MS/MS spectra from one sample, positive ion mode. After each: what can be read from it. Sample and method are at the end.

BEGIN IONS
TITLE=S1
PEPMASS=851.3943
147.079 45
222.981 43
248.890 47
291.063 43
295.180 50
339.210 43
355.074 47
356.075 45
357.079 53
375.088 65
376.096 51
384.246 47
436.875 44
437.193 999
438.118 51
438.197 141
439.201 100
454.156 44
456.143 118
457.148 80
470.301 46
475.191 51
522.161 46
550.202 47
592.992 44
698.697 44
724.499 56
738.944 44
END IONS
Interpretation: Best ion formula, uncertain: C48H60NaO12+. A better scan would help confirm this. Elutes at 260 s.

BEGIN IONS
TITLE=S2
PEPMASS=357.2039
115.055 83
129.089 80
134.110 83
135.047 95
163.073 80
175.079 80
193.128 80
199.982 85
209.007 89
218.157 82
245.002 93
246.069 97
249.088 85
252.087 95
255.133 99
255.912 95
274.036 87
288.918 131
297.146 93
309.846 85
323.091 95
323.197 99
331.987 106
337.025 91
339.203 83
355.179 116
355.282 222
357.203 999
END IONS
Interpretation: Best ion formula, uncertain: C20H30NaO4+. This ion alone may not settle the call. Elutes at 270 s.

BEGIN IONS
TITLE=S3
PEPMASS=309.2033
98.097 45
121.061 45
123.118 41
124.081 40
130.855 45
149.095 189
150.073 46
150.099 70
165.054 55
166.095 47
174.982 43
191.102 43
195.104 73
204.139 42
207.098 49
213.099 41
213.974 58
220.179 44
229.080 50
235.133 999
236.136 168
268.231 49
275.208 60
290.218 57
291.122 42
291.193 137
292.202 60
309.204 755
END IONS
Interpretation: C16H30NaO4+; most likely C16H30O4 as [M+Na]+. No structure assigned. A better scan would help confirm this. Elutes at 336 s.
Fragment ions: 309.204: C16H30NaO4+ (precursor); 291.193: C16H28NaO3+ loss of H2O; 235.133: C12H20NaO3+ loss of C4H10O; 207.098: C10H16NaO3+; 191.102: C10H16NaO2+; 123.118: C9H15+; 121.061: C6H10NaO+

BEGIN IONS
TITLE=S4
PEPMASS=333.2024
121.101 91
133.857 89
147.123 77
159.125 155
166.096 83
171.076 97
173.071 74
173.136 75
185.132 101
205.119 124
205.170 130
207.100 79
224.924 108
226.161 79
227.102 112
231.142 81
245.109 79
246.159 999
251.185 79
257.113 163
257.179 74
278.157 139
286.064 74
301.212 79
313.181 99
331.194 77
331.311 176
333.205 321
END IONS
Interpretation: Best ion formula, uncertain: C18H30NaO4+. A better scan would help confirm this. Elutes at 337 s.
Fragment ions: 333.205: C18H30NaO4+ (precursor); 205.119: C11H18NaO2+; 171.076: C10H12NaO+; 121.101: C9H13+

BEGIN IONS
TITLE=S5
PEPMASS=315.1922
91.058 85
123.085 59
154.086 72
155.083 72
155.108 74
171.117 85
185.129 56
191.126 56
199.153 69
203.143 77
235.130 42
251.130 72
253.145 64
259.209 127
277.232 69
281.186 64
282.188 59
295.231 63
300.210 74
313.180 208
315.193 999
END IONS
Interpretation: Best ion formula, uncertain: C18H28NaO3+. This ion alone may not settle the call. Elutes at 343 s.

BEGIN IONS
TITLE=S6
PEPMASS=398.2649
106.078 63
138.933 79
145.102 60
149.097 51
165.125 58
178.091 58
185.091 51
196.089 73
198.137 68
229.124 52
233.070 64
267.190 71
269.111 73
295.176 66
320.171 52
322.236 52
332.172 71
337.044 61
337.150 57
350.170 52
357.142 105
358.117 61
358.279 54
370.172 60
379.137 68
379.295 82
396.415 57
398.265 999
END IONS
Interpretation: Best ion formula, uncertain: C23H37NNaO3+. This ion alone may not settle the call. Elutes at 350 s.

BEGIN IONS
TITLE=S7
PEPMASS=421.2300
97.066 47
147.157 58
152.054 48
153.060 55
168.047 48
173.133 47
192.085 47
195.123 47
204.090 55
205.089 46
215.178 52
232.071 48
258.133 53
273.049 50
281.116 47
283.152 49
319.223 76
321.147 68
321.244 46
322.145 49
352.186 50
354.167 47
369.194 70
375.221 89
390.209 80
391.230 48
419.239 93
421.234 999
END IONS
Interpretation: Best ion formula, uncertain: C18H39NaO7P+. A better scan would help confirm this. Elutes at 379 s.

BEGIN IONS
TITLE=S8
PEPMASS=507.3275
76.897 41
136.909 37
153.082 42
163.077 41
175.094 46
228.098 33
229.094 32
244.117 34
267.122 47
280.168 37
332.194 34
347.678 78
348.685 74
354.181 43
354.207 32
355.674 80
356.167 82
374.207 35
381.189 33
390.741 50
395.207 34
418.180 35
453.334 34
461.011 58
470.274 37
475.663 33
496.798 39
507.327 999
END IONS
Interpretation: Best ion formula, uncertain: C27H48NaO7+. This ion alone may not settle the call. Elutes at 409 s.

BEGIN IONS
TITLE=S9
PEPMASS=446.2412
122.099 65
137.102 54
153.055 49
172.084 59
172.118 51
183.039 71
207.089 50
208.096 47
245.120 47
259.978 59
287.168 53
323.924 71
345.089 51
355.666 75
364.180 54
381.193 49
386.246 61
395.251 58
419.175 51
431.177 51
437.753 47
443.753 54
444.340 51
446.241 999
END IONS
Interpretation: Best ion formula, uncertain: C24H38ClNNaO3+. This ion alone may not settle the call. Elutes at 415 s.

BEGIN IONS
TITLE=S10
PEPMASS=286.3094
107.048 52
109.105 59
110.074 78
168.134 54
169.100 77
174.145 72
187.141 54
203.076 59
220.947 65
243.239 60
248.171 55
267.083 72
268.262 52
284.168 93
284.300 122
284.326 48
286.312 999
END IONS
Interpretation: Best ion formula, uncertain: C18H40NO+. A better scan would help confirm this. Elutes at 422 s.

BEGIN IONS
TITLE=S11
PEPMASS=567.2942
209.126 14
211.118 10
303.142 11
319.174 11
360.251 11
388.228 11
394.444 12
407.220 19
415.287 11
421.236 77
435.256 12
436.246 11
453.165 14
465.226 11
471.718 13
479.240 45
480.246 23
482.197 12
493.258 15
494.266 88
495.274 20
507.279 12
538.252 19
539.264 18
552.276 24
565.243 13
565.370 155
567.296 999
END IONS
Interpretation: C34H39N4O4+; most likely C34H38N4O4 as [M+H]+. No structure assigned. Likely class: Tetrapyrroles and derivatives. A better scan would help confirm this. Elutes at 434 s.
Fragment ions: 567.296: C34H39N4O4+ (precursor); 539.264: C32H35N4O4+ loss of C2H4; 507.279: C32H35N4O2+ loss of C2H4O2; 495.274: C31H35N4O2+ loss of C3H4O2; 494.266: C33H36NO3+ loss of CH3N3O; 493.258: C31H33N4O2+ loss of C3H6O2; 479.240: C30H31N4O2+ loss of C4H8O2; 465.226: C29H29N4O2+; 436.246: C27H34NO4+; 435.256: C29H31N4+; 415.287: C27H35N4+; 319.174: C16H23N4O3+; 303.142: C15H19N4O3+; 211.118: C9H15N4O2+

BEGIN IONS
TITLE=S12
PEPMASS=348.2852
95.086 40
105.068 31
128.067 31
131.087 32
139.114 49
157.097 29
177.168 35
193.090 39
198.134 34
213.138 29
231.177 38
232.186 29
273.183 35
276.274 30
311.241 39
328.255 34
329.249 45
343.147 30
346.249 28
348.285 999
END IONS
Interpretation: Best ion formula, uncertain: C20H39NNaO2+. This ion alone may not settle the call. Elutes at 440 s.

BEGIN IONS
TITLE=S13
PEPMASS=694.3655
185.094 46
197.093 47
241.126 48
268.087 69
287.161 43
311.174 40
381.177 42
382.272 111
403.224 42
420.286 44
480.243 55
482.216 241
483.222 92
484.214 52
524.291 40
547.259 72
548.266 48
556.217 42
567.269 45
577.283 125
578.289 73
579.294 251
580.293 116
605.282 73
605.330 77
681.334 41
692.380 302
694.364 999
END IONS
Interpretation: Best ion formula, uncertain: C36H53N3NaO9+. A better scan would help confirm this. Elutes at 450 s.
Fragment ions: 694.364: C36H53N3NaO9+ (precursor); 605.282: C32H42N2NaO8+ loss of C4H11NO; 241.126: C9H21O7+

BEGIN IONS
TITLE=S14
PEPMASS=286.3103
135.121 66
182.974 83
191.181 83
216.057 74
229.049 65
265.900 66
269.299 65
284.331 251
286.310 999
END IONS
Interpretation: Best ion formula, uncertain: C18H40NO+. A better scan would help confirm this. Elutes at 452 s.

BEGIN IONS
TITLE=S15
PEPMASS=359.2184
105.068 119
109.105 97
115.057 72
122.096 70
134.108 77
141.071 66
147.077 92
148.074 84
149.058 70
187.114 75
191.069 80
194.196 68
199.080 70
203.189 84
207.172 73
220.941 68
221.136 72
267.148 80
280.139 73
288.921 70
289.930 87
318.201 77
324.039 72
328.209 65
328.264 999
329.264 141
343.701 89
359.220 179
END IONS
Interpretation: Best ion formula, uncertain: C20H32NaO4+. A better scan would help confirm this. Some main peaks are unassigned, so the spectrum may be mixed. Elutes at 455 s.

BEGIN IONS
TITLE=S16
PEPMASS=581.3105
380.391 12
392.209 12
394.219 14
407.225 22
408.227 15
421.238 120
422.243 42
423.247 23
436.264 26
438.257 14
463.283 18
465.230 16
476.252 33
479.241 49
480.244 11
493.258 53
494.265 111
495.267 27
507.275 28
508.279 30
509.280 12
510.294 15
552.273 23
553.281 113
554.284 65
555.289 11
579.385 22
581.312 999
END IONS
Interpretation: C35H41N4O4+; most likely C35H40N4O4 as [M+H]+. No structure assigned. Elutes at 458 s.
Fragment ions: 581.312: C35H41N4O4+ (precursor); 553.281: C33H37N4O4+ loss of C2H4; 508.279: C34H38NO3+ loss of CH3N3O; 507.275: C32H35N4O2+ loss of C3H6O2; 494.265: C33H36NO3+ loss of C2H5N3O; 493.258: C31H33N4O2+ loss of C4H8O2; 479.241: C30H31N4O2+; 476.252: C28H34N3O4+; 438.257: C29H32N3O+; 423.247: C29H31N2O+; 408.227: C24H30N3O3+; 394.219: C28H28NO+

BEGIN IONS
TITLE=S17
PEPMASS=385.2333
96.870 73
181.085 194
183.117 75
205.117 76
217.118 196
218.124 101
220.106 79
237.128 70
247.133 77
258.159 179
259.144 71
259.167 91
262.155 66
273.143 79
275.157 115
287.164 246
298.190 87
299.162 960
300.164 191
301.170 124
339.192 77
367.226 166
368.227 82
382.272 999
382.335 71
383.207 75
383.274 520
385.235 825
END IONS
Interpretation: Best ion formula, uncertain: C22H34NaO4+. A better scan would help confirm this. Elutes at 464 s.

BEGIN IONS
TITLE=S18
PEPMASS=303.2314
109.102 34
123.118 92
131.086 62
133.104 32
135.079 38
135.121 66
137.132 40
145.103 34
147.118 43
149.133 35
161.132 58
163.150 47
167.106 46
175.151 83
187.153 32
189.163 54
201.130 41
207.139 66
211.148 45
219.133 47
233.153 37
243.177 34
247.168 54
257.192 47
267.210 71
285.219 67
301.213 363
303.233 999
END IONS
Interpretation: The ion is C20H31O2+. Elutes at 471 s.
Fragment ions: 303.233: C20H31O2+ (precursor); 285.219: C20H29O+ loss of H2O; 267.210: C20H27+ loss of 2 H2O; 257.192: C18H25O+ loss of C2H6O; 247.168: C16H23O2+ loss of C4H8; 233.153: C15H21O2+ loss of C5H10; 207.139: C13H19O2+ loss of C7H12; 189.163: C14H21+; 167.106: C10H15O2+; 163.150: C12H19+; 161.132: C12H17+; 149.133: C11H17+; 147.118: C11H15+; 137.132: C10H17+; 135.079: C9H11O+; 131.086: C10H11+; 123.118: C9H15+; 109.102: C8H13+

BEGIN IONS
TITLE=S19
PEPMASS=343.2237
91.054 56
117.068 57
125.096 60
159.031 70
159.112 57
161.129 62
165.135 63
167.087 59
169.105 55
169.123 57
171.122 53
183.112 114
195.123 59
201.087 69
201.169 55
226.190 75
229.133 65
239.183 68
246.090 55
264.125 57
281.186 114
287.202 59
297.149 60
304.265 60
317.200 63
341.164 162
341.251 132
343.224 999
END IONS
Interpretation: Best ion formula, uncertain: C22H31O3+. A better scan would help confirm this. Elutes at 471 s.

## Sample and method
Species: Cyanobacteria
Instrument: maXis
Preparation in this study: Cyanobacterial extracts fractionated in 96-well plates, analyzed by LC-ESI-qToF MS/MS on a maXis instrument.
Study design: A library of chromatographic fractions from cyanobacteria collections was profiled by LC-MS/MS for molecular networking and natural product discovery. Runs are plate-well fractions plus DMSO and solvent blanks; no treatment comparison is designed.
Method: LC-ESI-qToF MS/MS, maXis
Study: Cyanobacteria
Accession: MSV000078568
